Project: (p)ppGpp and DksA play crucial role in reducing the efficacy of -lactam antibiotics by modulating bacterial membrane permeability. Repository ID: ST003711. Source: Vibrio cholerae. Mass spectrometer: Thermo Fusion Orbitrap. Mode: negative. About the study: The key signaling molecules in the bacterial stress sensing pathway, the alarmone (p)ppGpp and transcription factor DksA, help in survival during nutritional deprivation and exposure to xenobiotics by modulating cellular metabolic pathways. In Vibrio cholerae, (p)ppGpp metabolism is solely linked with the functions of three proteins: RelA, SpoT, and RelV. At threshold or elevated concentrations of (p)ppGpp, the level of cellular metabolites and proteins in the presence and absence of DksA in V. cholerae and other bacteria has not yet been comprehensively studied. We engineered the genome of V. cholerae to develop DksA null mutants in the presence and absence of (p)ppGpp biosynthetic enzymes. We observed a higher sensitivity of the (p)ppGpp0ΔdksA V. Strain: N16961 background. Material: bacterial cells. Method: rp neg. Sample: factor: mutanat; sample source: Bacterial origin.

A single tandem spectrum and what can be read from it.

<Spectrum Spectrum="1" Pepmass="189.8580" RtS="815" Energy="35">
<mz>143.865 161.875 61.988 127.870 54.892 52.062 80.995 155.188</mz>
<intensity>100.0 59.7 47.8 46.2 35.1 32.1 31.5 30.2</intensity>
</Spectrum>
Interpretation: Likely inorganic or metal-containing ion.
